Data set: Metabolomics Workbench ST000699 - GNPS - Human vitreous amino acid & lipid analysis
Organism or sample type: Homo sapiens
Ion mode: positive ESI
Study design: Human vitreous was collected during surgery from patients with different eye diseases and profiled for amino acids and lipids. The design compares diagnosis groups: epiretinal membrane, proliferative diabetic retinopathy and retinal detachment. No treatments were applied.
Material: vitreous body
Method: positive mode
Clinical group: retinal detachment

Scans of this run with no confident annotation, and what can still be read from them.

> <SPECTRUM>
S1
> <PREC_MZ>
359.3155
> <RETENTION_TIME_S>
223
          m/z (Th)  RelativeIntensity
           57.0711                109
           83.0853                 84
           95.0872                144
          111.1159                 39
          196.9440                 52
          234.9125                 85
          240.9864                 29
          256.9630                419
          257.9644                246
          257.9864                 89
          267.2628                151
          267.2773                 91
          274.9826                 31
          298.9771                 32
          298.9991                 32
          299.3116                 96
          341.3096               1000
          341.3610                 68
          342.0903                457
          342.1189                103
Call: Ion formula C21H43O4+; adduct and structure open. A better scan would help confirm this.

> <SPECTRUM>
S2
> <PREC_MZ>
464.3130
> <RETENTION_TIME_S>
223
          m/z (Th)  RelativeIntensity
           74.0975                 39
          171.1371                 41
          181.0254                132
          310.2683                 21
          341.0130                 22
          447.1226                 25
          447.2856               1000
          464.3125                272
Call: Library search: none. Ranked ion formulas (unconfirmed): C23H47NO6P+ (score 0.75, explains 72%); C25H42N3O5+ (score 0.15, explains 77%); C28H43NNaO3+ (score 0.10, explains 72%). Assuming C23H47NO6P+: fragment formulas: 447.2856 C23H44O6P+, 181.0254 C5H10O5P+, 171.1371 C10H19O2+.

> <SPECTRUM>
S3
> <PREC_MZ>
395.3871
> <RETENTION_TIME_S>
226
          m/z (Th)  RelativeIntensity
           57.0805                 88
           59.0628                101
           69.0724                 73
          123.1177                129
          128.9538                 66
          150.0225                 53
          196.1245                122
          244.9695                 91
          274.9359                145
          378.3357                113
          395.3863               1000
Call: Best ion formula, uncertain: C26H51O2+. A better scan would help confirm this.

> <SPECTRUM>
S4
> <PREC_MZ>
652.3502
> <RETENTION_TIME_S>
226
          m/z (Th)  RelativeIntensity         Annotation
          219.1727                 25
          271.2077                 22
          361.0941                 27
          467.1330                 45
          523.1990                132 C26H37O7P2+ (loss of C8H19N)
          579.2631                180 C30H45O7P2+ (loss of C4H11N)
          635.3227               1000 C34H53O7P2+ (loss of NH3)
          652.3489                 88        precursor
Call: Best ion formula, uncertain: C34H56NO7P2+.

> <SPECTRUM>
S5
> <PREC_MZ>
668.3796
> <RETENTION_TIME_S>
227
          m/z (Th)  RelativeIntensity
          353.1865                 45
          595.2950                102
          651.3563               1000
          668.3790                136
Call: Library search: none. Ranked ion formulas (unconfirmed): C35H58NO9S+ (score 0.24, explains 100%); C39H58NO4S2+ (score 0.08, explains 100%). Losses from the precursor: NH3 to 651.3563.

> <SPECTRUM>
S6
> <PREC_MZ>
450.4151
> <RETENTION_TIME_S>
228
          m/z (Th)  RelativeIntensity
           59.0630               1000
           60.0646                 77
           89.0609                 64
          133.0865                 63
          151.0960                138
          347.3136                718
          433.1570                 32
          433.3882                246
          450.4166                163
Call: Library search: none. No confident formula. Losses from the precursor: NH3 to 433.3882. By mass alone: 133.0865 C6H13O3+.

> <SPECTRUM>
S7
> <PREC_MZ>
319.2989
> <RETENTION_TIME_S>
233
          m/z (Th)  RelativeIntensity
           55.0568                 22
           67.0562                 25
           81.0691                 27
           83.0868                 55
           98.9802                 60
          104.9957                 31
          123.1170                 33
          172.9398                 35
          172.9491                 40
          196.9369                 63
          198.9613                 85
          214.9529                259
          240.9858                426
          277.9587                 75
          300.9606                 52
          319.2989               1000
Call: Best ion formula, uncertain: C22H39O+. A better scan would help confirm this.

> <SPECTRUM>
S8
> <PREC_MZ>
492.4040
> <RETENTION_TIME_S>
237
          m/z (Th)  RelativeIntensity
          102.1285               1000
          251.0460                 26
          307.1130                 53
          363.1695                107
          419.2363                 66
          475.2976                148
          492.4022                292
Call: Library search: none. Ranked ion formulas (unconfirmed): C30H54NO4+ (score 0.33, explains 38%). By mass alone: 102.1285 C6H16N+.

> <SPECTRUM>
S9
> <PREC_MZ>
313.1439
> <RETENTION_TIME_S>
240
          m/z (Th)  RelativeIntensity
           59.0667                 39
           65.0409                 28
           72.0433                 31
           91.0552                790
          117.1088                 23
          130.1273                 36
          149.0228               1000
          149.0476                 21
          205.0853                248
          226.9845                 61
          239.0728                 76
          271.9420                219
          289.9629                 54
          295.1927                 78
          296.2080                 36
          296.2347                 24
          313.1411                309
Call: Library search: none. Ranked ion formulas (unconfirmed): C19H21O4+ (score 0.68, explains 45%). The first would be C19H20O4 as [M+H]+. Assuming C19H21O4+: peaks explained: 205.0853 C12H13O3+, 149.0228 C8H5O3+, 91.0552 C7H7+.

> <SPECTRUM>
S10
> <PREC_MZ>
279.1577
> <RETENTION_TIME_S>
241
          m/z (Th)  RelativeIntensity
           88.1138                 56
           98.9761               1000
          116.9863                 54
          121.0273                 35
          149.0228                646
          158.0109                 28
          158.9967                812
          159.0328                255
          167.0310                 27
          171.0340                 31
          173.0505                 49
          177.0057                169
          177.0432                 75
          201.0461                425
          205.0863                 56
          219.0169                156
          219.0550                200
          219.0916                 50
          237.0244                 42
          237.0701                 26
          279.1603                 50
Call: Likely calcium adduct ion: CaC10H27N2O4+.

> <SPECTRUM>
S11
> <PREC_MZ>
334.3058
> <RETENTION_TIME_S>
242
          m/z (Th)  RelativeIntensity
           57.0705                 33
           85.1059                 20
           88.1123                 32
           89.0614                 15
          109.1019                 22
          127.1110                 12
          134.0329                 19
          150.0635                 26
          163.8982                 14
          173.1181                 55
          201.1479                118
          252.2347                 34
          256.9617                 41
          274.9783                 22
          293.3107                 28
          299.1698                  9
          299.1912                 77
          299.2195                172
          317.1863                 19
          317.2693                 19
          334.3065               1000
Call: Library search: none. No confident formula. By mass alone: 109.1019 C8H13+, 88.1123 C5H14N+, 57.0705 C4H9+.

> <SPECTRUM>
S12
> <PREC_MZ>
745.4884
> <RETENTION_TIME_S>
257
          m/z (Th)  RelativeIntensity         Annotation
          163.1117                 44         C11H15O+
          219.1743               1000         C15H23O+
          672.4023                 29
          728.4604                161 C44H62N3O6+ (loss of NH3)
          745.4875                898        precursor
Call: [M+NH4]+ of C44H61N3O6; best candidate, uncertain: CC(C)(C)c1cc(Cn2c(=O)n(Cc3cc(C(C)(C)C)c(O)c(C(C)(C)C)c3)c(=O)n(Cc3cc(C(C)(C)C)c(O)c(C(C)(C)C)c3)c2=O)ccc1O. Class: Benzene and substituted derivatives.
Candidates for C44H61N3O6 [M+NH4]+, with the chance of each: CC(C)(C)c1cc(Cn2c(=O)n(Cc3cc(C(C)(C)C)c(O)c(C(C)(C)C)c3)c(=O)n(Cc3cc(C(C)(C)C)c(O)c(C(C)(C)C)c3)c2=O)ccc1O 67%; other 33%

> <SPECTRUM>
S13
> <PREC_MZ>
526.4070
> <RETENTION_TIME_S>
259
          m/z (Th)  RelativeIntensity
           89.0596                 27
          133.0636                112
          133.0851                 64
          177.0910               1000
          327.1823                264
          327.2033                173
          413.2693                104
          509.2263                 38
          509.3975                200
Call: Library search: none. Ranked ion formulas (unconfirmed): C30H56NO6+ (score 0.18, explains 56%).

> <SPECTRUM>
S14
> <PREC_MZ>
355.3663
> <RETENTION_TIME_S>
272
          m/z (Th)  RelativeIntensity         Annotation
           55.0571                 21
           57.0725                 31
           69.0718                 41
           81.0715                 22
           83.0873                 45
           95.0861                 26
           97.1017                 46           C7H13+
          109.1019                 22
          111.1174                 22
          121.1011                 34
          135.1167                 47          C10H15+
          149.1326                 39
          163.1482                 26
          303.3059                160
          321.3162                274
          338.3425               1000 C22H44NO+ (loss of NH3)
Call: Best ion formula, uncertain: C22H47N2O+.

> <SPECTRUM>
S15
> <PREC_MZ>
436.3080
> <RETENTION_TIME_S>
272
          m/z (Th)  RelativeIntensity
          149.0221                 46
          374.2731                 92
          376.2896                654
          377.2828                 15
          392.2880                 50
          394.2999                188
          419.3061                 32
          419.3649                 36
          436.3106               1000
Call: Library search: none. No confident formula. Losses from the precursor: C2H2O to 394.2999, C2H4O2 to 376.2896.

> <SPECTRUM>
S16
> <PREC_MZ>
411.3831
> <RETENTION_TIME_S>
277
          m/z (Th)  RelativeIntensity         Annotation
           57.0712                 20
           67.0564                 45
           67.0630                 15
           81.0706                 18
           88.1137                 50
           95.0879                 19
          109.1016                702           C8H13+
          127.1134                136
          149.0271                 56
          150.0275                 62
          151.0310                 64
          152.0307                 17
          168.0399                 15
          178.9605                 16
          198.9505                 17
          262.9836                 35
          267.2669                 73 C18H35O+ (loss of C8H16O2)
          281.1666                 21
          351.2584                 46
          393.3738                162 C26H49O2+ (loss of H2O)
          394.2984                 67
          411.3827               1000        precursor
Call: Best ion formula, uncertain: C26H51O3+. A better scan would help confirm this.

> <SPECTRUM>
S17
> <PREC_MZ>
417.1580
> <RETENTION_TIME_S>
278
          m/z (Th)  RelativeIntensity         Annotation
           57.0734                 23
           83.0504                  9
          147.0206                 21         C5H8O3P+
          147.1168                 77          C11H15+
          159.0804                 19         C11H11O+
          161.1325                  7          C12H17+
          165.0303                  8
          193.0414                 10
          205.0412                 10
          213.1636                 12          C16H21+
          215.1431                 55         C15H19O+
          223.0515                 76 C11H12O3P+ (loss of C8H19O3P)
          229.0023                 63 C5H11O6P2+ (loss of C14H20)
          241.0614                 10
          243.1739                 14 C17H23O+ (loss of C2H8O5P2)
          271.2054                 62
          279.1139                 99
          297.1227                  7
          305.0334                 57 C11H15O6P2+ (loss of C8H16)
          335.1768                133 C19H28O3P+ (loss of H3O3P)
          361.0957                136 C15H23O6P2+ (loss of C4H8)
          417.1586               1000        precursor
Call: [M+H]+ of C19H30O6P2; a weak lead is CC(C)(C)c1ccc(OP2OCC3(COP(O)OC3)CO2)c(C(C)(C)C)c1 or something close to it.
Candidates for C19H30O6P2 [M+H]+, with the chance of each: CC(C)(C)c1ccc(OP2OCC3(COP(O)OC3)CO2)c(C(C)(C)C)c1 30%; other 70%

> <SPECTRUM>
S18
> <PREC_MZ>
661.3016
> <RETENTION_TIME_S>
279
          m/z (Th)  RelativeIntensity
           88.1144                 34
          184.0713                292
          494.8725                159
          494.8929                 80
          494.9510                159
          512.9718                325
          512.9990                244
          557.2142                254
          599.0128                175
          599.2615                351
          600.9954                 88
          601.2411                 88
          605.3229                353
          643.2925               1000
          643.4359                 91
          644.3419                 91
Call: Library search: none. No confident formula. Losses from the precursor: H2O to 643.2925.

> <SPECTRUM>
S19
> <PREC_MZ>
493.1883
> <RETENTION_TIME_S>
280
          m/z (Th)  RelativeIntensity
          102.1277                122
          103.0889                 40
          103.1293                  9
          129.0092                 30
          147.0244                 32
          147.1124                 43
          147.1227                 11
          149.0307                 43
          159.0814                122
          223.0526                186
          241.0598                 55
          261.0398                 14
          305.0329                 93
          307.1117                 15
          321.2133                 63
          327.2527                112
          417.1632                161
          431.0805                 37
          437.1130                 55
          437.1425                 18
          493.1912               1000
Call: Best ion formula, uncertain: C25H35O6P2+. A better scan would help confirm this.

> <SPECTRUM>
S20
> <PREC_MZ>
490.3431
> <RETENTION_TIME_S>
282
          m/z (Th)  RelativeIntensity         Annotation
          249.0652                 71
          300.2525                 54
          305.1324                160
          327.2495                 49
          328.2535                 39
          329.2564                 91
          329.2859                 31
          361.1938                553 C21H30O3P+ (loss of C8H19N)
          361.2184                 38
          417.2540                327 C25H38O3P+ (loss of C4H11N)
          473.3161               1000 C29H46O3P+ (loss of NH3)
          490.3395                 63        precursor
Call: Best ion formula, uncertain: C29H49NO3P+. Class: Benzene and substituted derivatives.
Candidates for C29H45O3P [M+NH4]+, with the chance of each: bis(2,4-ditert-butylphenyl) methyl phosphite, COP(Oc1ccc(C(C)(C)C)cc1C(C)(C)C)Oc1ccc(C(C)(C)C)cc1C(C)(C)C 30%; CC(C)(C)c1ccc(OP(C)(=O)Oc2ccc(C(C)(C)C)cc2C(C)(C)C)c(C(C)(C)C)c1 11%; other 59%

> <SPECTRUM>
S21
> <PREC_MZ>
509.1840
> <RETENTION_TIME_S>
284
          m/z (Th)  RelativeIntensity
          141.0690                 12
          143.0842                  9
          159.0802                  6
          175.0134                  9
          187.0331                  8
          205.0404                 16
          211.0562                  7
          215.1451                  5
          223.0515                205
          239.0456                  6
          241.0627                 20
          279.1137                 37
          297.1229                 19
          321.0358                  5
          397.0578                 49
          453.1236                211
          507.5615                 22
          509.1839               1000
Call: Likely metal adduct ion.

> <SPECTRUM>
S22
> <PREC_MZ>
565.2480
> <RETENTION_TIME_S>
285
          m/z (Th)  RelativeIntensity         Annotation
          205.0401                 18
          215.1417                 30
          223.0508                195
          241.0630                 28
          271.2045                 50         C19H27O+
          279.1137                122
          297.1263                 19
          335.1772                 61
          397.0584                 50 C17H19O7P2+ (loss of C12H24)
          453.1212                228 C21H27O7P2+ (loss of C8H16)
          509.1844                781 C25H35O7P2+ (loss of C4H8)
          565.2464               1000        precursor
Call: Best ion formula, uncertain: C29H43O7P2+.
